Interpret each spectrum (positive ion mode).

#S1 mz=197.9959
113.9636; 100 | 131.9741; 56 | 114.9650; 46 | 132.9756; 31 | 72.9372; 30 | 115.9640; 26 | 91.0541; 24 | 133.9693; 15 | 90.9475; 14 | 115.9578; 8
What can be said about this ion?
Reads as inorganic or metal-containing ion. Retention time: 465 s.

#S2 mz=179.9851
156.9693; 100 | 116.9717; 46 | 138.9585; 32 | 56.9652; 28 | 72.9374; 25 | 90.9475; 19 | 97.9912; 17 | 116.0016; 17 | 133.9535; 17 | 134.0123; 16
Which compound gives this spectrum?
Probably not a sample metabolite as such: iron adduct ion, FeC5H6N3O+. Retention time: 223 s.

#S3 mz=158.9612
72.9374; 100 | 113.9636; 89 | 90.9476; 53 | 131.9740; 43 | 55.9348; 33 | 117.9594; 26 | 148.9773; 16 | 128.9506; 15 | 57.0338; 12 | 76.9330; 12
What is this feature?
Reads as inorganic or metal-containing ion. Retention time: 58 s.

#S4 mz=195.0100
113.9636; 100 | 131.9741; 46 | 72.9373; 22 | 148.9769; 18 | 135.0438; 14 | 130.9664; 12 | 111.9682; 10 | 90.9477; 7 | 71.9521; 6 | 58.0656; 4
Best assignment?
Reads as inorganic or metal-containing ion. Retention time: 405 s.

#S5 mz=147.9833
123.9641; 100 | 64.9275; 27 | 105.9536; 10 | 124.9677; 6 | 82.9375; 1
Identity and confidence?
Reads as inorganic or metal-containing ion. Retention time: 708 s.

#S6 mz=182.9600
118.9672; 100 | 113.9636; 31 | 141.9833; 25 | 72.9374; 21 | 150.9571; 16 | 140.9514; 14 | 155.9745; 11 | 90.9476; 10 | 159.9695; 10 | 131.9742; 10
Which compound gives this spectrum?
Reads as inorganic or metal-containing ion. Retention time: 487 s.

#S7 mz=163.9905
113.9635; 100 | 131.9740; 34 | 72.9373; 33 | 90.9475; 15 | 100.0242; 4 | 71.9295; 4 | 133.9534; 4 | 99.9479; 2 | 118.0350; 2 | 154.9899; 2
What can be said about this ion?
Reads as inorganic or metal-containing ion. Retention time: 291 s.

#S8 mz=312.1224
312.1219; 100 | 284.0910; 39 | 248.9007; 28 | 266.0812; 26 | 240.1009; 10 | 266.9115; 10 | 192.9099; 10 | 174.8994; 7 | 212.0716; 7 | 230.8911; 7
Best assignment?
The ion is C18H18NO4+. Retention time: 257 s.

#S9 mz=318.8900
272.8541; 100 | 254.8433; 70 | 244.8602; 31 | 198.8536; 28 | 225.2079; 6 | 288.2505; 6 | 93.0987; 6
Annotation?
Reads as inorganic or metal-containing ion. Retention time: 458 s.

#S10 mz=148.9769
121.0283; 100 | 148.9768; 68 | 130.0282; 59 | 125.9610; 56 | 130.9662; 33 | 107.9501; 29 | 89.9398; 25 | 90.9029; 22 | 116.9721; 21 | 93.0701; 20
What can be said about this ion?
Reads as inorganic or metal-containing ion. Retention time: 272 s.

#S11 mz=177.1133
177.1133; 100 (C9H13N4+ (precursor)) | 108.9041; 25 | 136.0868; 18 (C7H10N3+ (loss of C2H3N)) | 119.0489; 18 | 58.0655; 8 (C3H8N+) | 160.0869; 8 (C9H10N3+ (loss of NH3)) | 135.0913; 7 (C8H11N2+ (loss of CH2N2)) | 91.0540; 6 (C7H7+ (loss of C2H6N4)) | 95.0602; 6 (C5H7N2+ (loss of C4H6N2)) | 148.0870; 5 (C8H10N3+ (loss of CH3N))
Identity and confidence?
The ion is C9H13N4+. Retention time: 708 s.

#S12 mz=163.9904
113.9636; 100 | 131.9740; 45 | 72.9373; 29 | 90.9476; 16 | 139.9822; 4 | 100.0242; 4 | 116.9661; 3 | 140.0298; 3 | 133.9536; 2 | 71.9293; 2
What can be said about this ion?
Reads as inorganic or metal-containing ion. Retention time: 222 s.

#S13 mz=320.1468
320.1458; 100 (C15H23NNaO5+ (precursor)) | 292.1151; 40 (C13H19NNaO5+ (loss of C2H4)) | 160.0274; 3 | 160.9215; 3
Which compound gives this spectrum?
Best ion formula, uncertain: C15H23NNaO5+. Retention time: 320 s.

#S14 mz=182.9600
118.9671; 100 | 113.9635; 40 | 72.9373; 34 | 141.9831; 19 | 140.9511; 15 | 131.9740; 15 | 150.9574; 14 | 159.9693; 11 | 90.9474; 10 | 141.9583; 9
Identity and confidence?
Reads as inorganic or metal-containing ion. Retention time: 442 s.

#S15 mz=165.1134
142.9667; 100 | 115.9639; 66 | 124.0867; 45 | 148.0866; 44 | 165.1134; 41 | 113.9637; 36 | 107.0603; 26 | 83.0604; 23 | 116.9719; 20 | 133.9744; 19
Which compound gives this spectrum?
Best ion formula, uncertain: C8H13N4+. Some main peaks are unassigned, so the spectrum may be mixed. Retention time: 541 s.

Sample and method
Instrument: Q Exactive
Method: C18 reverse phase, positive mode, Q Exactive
Run type: standard
Material: six sulfonamide standard mix
Dataset: ONR Primary - Stool
Repository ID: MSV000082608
